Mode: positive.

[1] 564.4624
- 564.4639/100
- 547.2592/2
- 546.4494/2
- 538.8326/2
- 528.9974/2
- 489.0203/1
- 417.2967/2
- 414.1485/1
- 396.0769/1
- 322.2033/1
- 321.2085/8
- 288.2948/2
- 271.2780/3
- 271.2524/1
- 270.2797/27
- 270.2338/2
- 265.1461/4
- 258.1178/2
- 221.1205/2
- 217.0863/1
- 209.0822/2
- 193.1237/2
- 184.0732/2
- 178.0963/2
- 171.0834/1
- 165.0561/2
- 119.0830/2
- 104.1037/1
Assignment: Candidate ion formulas, none certain: C34H62NO5+, score 0.89. If right, neutral C34H61NO5, [M+H]+. If C34H62NO5+: main product ions: 546.4494 C34H60NO4+, 322.2033 C18H28NO4+, 321.2085 C19H29O4+, 270.2797 C17H36NO+, 217.0863 C13H13O3+, 209.0822 C11H13O4+, 193.1237 C12H17O2+. Retention 8.9 min.

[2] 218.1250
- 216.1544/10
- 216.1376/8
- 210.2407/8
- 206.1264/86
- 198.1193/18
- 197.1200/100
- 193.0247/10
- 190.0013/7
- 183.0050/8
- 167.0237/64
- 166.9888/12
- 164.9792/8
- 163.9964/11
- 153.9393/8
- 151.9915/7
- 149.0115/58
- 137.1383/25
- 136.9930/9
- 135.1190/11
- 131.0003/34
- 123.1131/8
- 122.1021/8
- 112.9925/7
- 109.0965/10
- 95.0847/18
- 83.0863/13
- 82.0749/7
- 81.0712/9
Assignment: Neutral losses: HF to 198.1193. Retention 8.9 min.

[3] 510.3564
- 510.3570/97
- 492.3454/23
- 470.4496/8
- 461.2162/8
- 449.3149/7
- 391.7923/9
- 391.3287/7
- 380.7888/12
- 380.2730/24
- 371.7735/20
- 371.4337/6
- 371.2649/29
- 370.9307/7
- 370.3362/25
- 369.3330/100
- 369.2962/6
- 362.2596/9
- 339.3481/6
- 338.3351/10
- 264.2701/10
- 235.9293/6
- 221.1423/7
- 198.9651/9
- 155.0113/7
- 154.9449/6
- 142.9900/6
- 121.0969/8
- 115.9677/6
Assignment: Best ion formula, uncertain: C25H53NO7P+. Retention 9.0 min.

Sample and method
Organism: Mus musculus
Mass spectrometer: Bruker impact HD (Q-TOF)
Preparation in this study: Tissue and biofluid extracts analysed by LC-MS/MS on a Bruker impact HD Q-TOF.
Material: fetal intestine
Time: embryonic day 17.5
Treatment: poly(I:C) (maternal immune stimulation)
Dataset: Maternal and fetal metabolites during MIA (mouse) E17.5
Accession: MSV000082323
